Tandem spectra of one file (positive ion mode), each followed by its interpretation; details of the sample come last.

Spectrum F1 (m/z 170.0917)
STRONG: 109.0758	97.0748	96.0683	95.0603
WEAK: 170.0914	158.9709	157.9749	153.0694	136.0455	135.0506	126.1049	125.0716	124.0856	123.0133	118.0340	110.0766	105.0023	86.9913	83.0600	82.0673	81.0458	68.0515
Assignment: Ion formula probably C7H12N3O2+. The call may need more than this one scan. Retention time: 0.2 min.
Assigned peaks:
170.0914 = precursor
109.0758 = C6H9N2+ loss of CH3NO2
97.0748 = C5H9N2+ loss of C2H3NO2
95.0603 = C5H7N2+ loss of C2H5NO2
83.0600 = C4H7N2+ loss of C3H5NO2

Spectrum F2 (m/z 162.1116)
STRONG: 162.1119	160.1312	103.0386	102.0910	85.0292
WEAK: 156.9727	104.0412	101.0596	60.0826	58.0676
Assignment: Ion formula C7H16NO3+; adduct and structure open. Class: Organonitrogen compounds. This scan alone may not settle the call. Retention time: 0.2 min.
Assigned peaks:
162.1119 = precursor
103.0386 = C4H7O3+ loss of C3H9N
102.0910 = C5H12NO+ loss of C2H4O2
101.0596 = C5H9O2+ loss of C2H7NO

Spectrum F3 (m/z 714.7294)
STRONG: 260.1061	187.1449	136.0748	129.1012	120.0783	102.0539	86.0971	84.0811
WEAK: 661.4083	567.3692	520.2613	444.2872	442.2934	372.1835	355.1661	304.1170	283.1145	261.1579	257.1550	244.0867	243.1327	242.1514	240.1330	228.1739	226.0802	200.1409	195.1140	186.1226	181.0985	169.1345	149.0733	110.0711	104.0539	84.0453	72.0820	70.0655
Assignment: By mass alone: 102.0539 C4H8NO2+, 84.0811 C5H10N+, 70.0655 C4H8N+. Often a marker: 84.0811 (lysine or pipecolate immonium); isomers are possible. Retention time: 4.0 min.

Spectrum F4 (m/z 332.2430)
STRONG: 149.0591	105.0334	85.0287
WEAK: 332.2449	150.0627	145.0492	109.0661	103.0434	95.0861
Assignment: Ion formula C17H34NO5+; adduct and structure open. This scan alone may not settle the call. Retention time: 4.2 min.
Assigned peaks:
332.2449 = precursor
149.0591 = C9H9O2+
145.0492 = C6H9O4+
105.0334 = C7H5O+
95.0861 = C7H11+
85.0287 = C4H5O2+

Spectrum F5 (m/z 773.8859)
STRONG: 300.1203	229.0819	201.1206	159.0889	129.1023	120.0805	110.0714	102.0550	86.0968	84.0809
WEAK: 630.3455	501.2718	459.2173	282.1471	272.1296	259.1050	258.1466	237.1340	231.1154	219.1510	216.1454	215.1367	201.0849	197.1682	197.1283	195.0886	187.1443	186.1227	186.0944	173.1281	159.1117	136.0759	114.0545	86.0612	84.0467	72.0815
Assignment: By mass alone: 173.1281 C8H17N2O2+, 136.0759 C8H10NO+, 114.0545 C5H8NO2+, 102.0550 C4H8NO2+, 86.0968 C5H12N+, 84.0809 C5H10N+. Often a marker: 86.0968 (leucine or isoleucine immonium), 84.0809 (lysine or pipecolate immonium); isomers are possible. Retention time: 4.3 min.

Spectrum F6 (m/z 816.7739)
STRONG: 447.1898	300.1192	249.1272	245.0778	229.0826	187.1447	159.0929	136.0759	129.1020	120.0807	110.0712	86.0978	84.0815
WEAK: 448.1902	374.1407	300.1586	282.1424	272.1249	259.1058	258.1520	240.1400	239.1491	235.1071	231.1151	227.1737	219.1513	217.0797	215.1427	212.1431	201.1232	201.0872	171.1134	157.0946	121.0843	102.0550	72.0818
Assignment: By mass alone: 136.0759 C8H10NO+, 102.0550 C4H8NO2+. Often a marker: 136.0759 (tyrosine immonium); isomers are possible. Retention time: 4.3 min.

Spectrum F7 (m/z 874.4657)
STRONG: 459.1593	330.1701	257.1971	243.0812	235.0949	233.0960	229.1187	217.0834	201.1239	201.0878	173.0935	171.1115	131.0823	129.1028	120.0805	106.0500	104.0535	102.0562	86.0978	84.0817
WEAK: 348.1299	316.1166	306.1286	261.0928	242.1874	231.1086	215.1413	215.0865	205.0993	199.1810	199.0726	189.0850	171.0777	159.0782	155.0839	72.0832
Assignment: By mass alone: 106.0500 C3H8NO3+. Retention time: 4.5 min.

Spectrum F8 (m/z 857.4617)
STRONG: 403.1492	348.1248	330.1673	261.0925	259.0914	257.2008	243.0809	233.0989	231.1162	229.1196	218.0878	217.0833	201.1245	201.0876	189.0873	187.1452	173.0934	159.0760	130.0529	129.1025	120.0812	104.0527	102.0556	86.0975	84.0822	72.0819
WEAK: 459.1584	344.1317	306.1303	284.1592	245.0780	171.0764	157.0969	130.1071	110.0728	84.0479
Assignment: By mass alone: 157.0969 C7H13N2O2+. Retention time: 4.5 min.

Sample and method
Species: Rattus sp.
MS platform: maXis
Preparation in this study: C18 reversed-phase UHPLC with Bruker maXis Impact, positive polarity LC-MS/MS.
Material: pelvic floor muscle
Extract: dilution 1X
Dataset: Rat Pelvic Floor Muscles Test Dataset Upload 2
Keywords: rat, pelvic floor muscles, pregnancy
